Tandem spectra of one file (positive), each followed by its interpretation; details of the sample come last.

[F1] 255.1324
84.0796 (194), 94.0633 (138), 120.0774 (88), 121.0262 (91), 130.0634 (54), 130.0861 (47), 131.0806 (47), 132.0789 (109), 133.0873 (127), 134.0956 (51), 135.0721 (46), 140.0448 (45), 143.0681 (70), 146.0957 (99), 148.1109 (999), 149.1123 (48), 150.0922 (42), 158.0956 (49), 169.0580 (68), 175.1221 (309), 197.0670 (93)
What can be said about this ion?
Tentatively pyrraline, NC(CCCCn1c(C=O)ccc1CO)C(=O)O or a related isomer (C12H18N2O4, [M+H]+). tR 0.8 min.
Candidates for C12H18N2O4 [M+H]+, with the chance of each: pyrraline, NC(CCCCn1c(C=O)ccc1CO)C(=O)O (49%); none of these (51%)
Peaks: m/z 175.1221 C11H15N2+; m/z 169.0580 C7H9N2O3+; m/z 158.0956 C11H12N+; m/z 148.1109 C10H14N+; m/z 146.0957 C10H12N+; m/z 143.0681 C7H11O3+; m/z 134.0956 C9H12N+; m/z 132.0789 C9H10N+; m/z 131.0806 C5H11N2O2+; m/z 130.0861 C6H12NO2+; m/z 130.0634 C9H8N+; m/z 121.0262 C7H5O2+; m/z 94.0633 C6H8N+; m/z 84.0796 C5H10N+

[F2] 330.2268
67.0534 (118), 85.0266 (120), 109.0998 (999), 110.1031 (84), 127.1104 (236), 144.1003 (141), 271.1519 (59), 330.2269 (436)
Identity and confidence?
Ion C17H32NO5+, likely [M+H]+ of C17H31NO5; structure open. tR 3.8 min.
Peaks: m/z 330.2269 C17H32NO5+ precursor; m/z 271.1519 C14H23O5+; m/z 144.1003 C7H14NO2+; m/z 127.1104 C8H15O+; m/z 109.0998 C8H13+; m/z 85.0266 C4H5O2+; m/z 67.0534 C5H7+

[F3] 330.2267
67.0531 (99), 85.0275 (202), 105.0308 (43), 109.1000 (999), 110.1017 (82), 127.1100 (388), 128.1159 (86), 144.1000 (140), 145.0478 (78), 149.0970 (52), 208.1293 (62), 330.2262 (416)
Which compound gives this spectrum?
Ion C17H32NO5+, likely [M+H]+ of C17H31NO5; structure open. tR 3.8 min.
Peaks: m/z 330.2262 C17H32NO5+ precursor; m/z 145.0478 C6H9O4+; m/z 144.1000 C7H14NO2+; m/z 127.1100 C8H15O+; m/z 109.1000 C8H13+; m/z 105.0308 C7H5O+; m/z 85.0275 C4H5O2+; m/z 67.0531 C5H7+

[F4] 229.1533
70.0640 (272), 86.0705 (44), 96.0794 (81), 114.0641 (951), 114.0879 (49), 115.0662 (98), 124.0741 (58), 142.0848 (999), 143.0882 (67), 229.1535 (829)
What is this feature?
Tentatively Tmap, CC(C(=O)N1CCCC1C(=O)[O-])[N+](C)(C)C (C11H21N2O3, [M]+). A better scan would help confirm this. tR 0.3 min.
Candidates, with the chance of each: Tmap, CC(C(=O)N1CCCC1C(=O)[O-])[N+](C)(C)C as [M]+ (59%); C[N+](C)(C)CCC(=O)N1CCCC1C(=O)O as [M]+ (in silico) (3%); none of these (38%)
Peaks: m/z 229.1535 C11H21N2O3+ precursor; m/z 142.0848 C7H12NO2+; m/z 124.0741 C7H10NO+; m/z 96.0794 C6H10N+; m/z 70.0640 C4H8N+

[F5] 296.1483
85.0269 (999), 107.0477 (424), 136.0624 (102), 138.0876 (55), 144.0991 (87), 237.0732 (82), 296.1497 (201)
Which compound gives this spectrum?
Tentative composition C15H22NO5+. A better scan would help confirm this. tR 1.0 min.
Peaks: m/z 296.1497 C15H22NO5+ precursor; m/z 237.0732 C12H13O5+; m/z 144.0991 C7H14NO2+; m/z 107.0477 C7H7O+; m/z 85.0269 C4H5O2+

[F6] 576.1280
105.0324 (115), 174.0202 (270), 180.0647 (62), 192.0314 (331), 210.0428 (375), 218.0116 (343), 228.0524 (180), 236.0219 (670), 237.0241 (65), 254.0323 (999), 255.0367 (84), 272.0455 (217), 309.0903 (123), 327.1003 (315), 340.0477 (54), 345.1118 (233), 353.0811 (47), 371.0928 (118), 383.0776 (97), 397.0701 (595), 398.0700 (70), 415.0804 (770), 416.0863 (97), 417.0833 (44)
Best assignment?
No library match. Tentative formulas, best first: C30H26NO9S+ (100% of fragment height). tR 1.4 min.

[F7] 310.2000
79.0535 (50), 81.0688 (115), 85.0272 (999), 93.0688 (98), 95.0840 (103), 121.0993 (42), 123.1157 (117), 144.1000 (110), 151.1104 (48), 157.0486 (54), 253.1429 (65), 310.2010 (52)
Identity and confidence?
Tentatively the lipid CAR 10:3 (C17H27NO4, [M+H]+). tR 3.9 min.
Peaks: m/z 310.2010 C17H28NO4+ precursor; m/z 253.1429 C14H21O4+; m/z 157.0486 C7H9O4+; m/z 151.1104 C10H15O+; m/z 144.1000 C7H14NO2+; m/z 123.1157 C9H15+; m/z 121.0993 C9H13+; m/z 95.0840 C7H11+; m/z 93.0688 C7H9+; m/z 85.0272 C4H5O2+; m/z 81.0688 C6H9+; m/z 79.0535 C6H7+

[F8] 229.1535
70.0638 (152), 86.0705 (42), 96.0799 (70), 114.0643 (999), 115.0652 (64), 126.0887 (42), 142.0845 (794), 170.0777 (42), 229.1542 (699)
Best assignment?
The ion is C11H21N2O3+. A better scan would help confirm this. tR 0.3 min.

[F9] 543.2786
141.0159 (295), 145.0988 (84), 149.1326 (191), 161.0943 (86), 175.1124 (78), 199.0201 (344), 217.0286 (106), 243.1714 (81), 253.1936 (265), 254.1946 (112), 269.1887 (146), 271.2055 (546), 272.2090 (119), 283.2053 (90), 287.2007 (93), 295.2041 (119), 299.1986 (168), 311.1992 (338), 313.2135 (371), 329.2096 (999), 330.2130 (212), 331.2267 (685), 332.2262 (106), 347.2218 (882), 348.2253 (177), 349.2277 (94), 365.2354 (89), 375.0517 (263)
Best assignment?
Ion C27H43O11+, likely [M+H]+ of C27H42O11; structure open. tR 3.9 min.
Candidates for C27H42O11 [M+H]+, with the chance of each: Cortolone-3-glucuronide, CC12CC(OC3OC(C(=O)O)C(O)C(O)C3O)CCC1CCC1C2C(=O)CC2(C)C1CCC2(O)C(O)CO (27%); CC12CCC(O)CC1CCC1C2C(O)CC2(C)C1CCC2(O)C(=O)COC1OC(C(=O)O)C(O)C(O)C1O (10%); CC12CCC(OC3OC(C(=O)O)C(O)C(O)C3O)CC1CCC1C2C(=O)CC2(C)C1CCC2(O)C(O)CO (9%); CC12CCC(O)CC1CCC1C2C(=O)CC2(C)C1CCC2(OC(=O)C(O)C(O)C(O)C(O)CO)C(=O)CO (5%); none of these (49%)
Peaks: m/z 347.2218 C21H31O4+; m/z 331.2267 C21H31O3+; m/z 329.2096 C21H29O3+; m/z 313.2135 C21H29O2+; m/z 299.1986 C20H27O2+; m/z 295.2041 C21H27O+; m/z 287.2007 C19H27O2+; m/z 283.2053 C20H27O+; m/z 271.2055 C19H27O+; m/z 269.1887 C19H25O+; m/z 253.1936 C19H25+; m/z 243.1714 C17H23O+; m/z 199.0201 C8H7O6+; m/z 161.0943 C11H13O+; m/z 149.1326 C11H17+; m/z 145.0988 C11H13+; m/z 141.0159 C6H5O4+

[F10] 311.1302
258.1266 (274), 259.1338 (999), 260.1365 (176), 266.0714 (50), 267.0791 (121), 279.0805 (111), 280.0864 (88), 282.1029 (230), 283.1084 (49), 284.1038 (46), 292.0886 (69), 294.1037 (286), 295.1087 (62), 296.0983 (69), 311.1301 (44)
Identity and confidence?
[M+H]+ of C19H19ClN2, probably Desloratadine, Clc1ccc2c(c1)CCc1cccnc1C2=C1CCNCC1. Class: Benzazepines. tR 3.3 min.
Candidates for C19H19ClN2 [M+H]+, with the chance of each: Desloratadine, Clc1ccc2c(c1)CCc1cccnc1C2=C1CCNCC1 (83%); Clc1ccc2c(c1)CCc1ccncc1C2=C1CCNCC1 (4%); none of these (13%)
Peaks: m/z 294.1037 C19H17ClN+; m/z 282.1029 C18H17ClN+; m/z 280.0864 C18H15ClN+; m/z 266.0714 C17H13ClN+

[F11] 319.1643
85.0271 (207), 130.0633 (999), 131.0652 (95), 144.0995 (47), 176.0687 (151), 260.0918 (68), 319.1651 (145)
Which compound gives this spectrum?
Tentatively C[N+](C)(C)CC(CC(=O)[O-])OC(=O)Cc1c[nH]c2ccccc12 (C17H22N2O4, [M+H]+). Class: Indoles and derivatives. tR 2.8 min.
Candidates for C17H22N2O4 [M+H]+, with the chance of each: C[N+](C)(C)CC(CC(=O)[O-])OC(=O)Cc1c[nH]c2ccccc12 (64%); none of these (36%)
Peaks: m/z 319.1651 C17H23N2O4+ precursor; m/z 260.0918 C14H14NO4+; m/z 176.0687 C10H10NO2+; m/z 144.0995 C7H14NO2+; m/z 130.0633 C9H8N+; m/z 85.0271 C4H5O2+

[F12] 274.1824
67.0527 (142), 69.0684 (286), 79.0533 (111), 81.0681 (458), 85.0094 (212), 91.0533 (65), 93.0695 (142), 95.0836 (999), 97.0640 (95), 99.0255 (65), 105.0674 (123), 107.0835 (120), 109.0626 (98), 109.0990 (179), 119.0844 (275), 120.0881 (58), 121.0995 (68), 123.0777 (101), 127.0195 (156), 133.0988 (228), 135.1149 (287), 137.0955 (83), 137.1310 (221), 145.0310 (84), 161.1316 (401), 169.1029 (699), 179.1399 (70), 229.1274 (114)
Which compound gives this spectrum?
Tentative composition C14H28NO2S+. tR 4.7 min.
Peaks: m/z 179.1399 C12H19O+; m/z 169.1029 C10H17S+; m/z 161.1316 C12H17+; m/z 145.0310 C6H9O2S+; m/z 137.1310 C10H17+; m/z 137.0955 C9H13O+; m/z 135.1149 C10H15+; m/z 133.0988 C10H13+; m/z 127.0195 C6H7OS+; m/z 123.0777 C8H11O+; m/z 121.0995 C9H13+; m/z 119.0844 C9H11+; m/z 109.0990 C8H13+; m/z 109.0626 C7H9O+; m/z 107.0835 C8H11+; m/z 105.0674 C8H9+; m/z 99.0255 C5H7S+; m/z 97.0640 C6H9O+; m/z 95.0836 C7H11+; m/z 93.0695 C7H9+; m/z 91.0533 C7H7+; m/z 85.0094 C4H5S+; m/z 81.0681 C6H9+; m/z 79.0533 C6H7+; m/z 69.0684 C5H9+; m/z 67.0527 C5H7+

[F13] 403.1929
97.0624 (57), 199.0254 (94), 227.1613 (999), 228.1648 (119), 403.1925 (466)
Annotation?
Ion C17H32NaO9+, likely [M+Na]+ of C17H32O9; structure open. tR 4.4 min.

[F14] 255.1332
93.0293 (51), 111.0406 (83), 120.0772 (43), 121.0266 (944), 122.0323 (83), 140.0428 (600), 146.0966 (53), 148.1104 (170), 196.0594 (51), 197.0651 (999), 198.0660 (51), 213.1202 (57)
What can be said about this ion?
Tentatively pyrraline, NC(CCCCn1c(C=O)ccc1CO)C(=O)O or a related isomer (C12H18N2O4, [M+H]+). A better scan would help confirm this. tR 0.8 min.
Candidates for C12H18N2O4 [M+H]+, with the chance of each: pyrraline, NC(CCCCn1c(C=O)ccc1CO)C(=O)O (37%); none of these (63%)
Peaks: m/z 213.1202 C10H17N2O3+; m/z 196.0594 C9H10NO4+; m/z 148.1104 C10H14N+; m/z 146.0966 C10H12N+; m/z 121.0266 C7H5O2+

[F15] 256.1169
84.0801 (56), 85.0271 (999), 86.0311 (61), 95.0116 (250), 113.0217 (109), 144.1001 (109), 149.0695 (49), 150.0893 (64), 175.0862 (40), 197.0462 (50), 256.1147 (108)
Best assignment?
Tentatively 2-furoylcarnitine, C[N+](C)(C)CC(CC(=O)[O-])OC(=O)c1ccco1 (C12H17NO5, [M+H]+). tR 0.5 min.
Candidates for C12H17NO5 [M+H]+, with the chance of each: 2-furoylcarnitine, C[N+](C)(C)CC(CC(=O)[O-])OC(=O)c1ccco1 (62%); none of these (38%)
Peaks: m/z 256.1147 C12H18NO5+ precursor; m/z 150.0893 C9H12NO+; m/z 144.1001 C7H14NO2+; m/z 113.0217 C5H5O3+; m/z 95.0116 C5H3O2+; m/z 85.0271 C4H5O2+; m/z 84.0801 C5H10N+

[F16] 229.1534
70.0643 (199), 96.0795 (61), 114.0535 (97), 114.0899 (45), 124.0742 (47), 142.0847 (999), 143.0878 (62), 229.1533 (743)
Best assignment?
Tentatively Tmap, CC(C(=O)N1CCCC1C(=O)[O-])[N+](C)(C)C (C11H21N2O3, [M]+). tR 0.4 min.
Candidates, with the chance of each: Tmap, CC(C(=O)N1CCCC1C(=O)[O-])[N+](C)(C)C as [M]+ (69%); C[N+](C)(C)CCC(=O)N1CCCC1C(=O)O as [M]+ (in silico) (3%); none of these (28%)
Peaks: m/z 229.1533 C11H21N2O3+ precursor; m/z 142.0847 C7H12NO2+; m/z 124.0742 C7H10NO+; m/z 114.0899 C6H12NO+; m/z 114.0535 C5H8NO2+; m/z 96.0795 C6H10N+; m/z 70.0643 C4H8N+

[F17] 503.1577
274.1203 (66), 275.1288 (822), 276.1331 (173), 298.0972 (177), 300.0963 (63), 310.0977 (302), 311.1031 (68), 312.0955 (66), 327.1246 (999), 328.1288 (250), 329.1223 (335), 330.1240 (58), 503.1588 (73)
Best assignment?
Tentatively O=C(O)C1OC(Oc2cnc3c(c2)CCc2cc(Cl)ccc2C3=C2CCNCC2)C(O)C(O)C1O or a related isomer (C25H27ClN2O7, [M+H]+). tR 3.0 min.
Candidates for C25H27ClN2O7 [M+H]+, with the chance of each: O=C(O)C1OC(Oc2cnc3c(c2)CCc2cc(Cl)ccc2C3=C2CCNCC2)C(O)C(O)C1O (54%); none of these (46%)
Peaks: m/z 503.1588 C25H28ClN2O7+ precursor; m/z 329.1223 C15H22ClN2O4+; m/z 327.1246 C19H20ClN2O+; m/z 312.0955 C15H19ClNO4+; m/z 310.0977 C19H17ClNO+; m/z 300.0963 C14H19ClNO4+; m/z 298.0972 C18H17ClNO+; m/z 275.1288 C16H20ClN2+

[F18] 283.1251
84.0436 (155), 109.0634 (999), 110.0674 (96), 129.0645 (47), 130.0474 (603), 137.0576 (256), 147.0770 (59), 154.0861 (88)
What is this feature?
Ion C13H19N2O5+, likely [M+H]+ of C13H18N2O5; structure open. Class: Carboxylic acids and derivatives. A better scan would help confirm this. tR 2.9 min.
Peaks: m/z 154.0861 C8H12NO2+; m/z 137.0576 C8H9O2+; m/z 130.0474 C5H8NO3+; m/z 129.0645 C5H9N2O2+; m/z 109.0634 C7H9O+; m/z 84.0436 C4H6NO+

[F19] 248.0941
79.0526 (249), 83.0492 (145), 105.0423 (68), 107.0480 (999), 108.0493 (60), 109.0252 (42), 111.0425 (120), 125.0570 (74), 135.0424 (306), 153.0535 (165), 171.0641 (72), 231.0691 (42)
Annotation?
Tentative composition C10H18NO4S+. tR 0.7 min.
Peaks: m/z 231.0691 C10H15O4S+; m/z 171.0641 C8H11O4+; m/z 153.0535 C8H9O3+; m/z 135.0424 C8H7O2+; m/z 125.0570 C7H9O2+; m/z 111.0425 C6H7O2+; m/z 107.0480 C7H7O+; m/z 83.0492 C5H7O+; m/z 79.0526 C6H7+

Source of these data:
Organism or sample type: Homo sapiens
Instrument: maXis
Study design: Human urine from 10 individuals was aliquoted in biological triplicates and stored under five different conditions. The study compares how storage method affects the urine metabolome.
This injection: treatment: storage in freezer for 3 months; material: urine
Data set: Urine Storage Study 5.16.22
Tags: Human, Urine, Metabolomics, Storage Study
MassIVE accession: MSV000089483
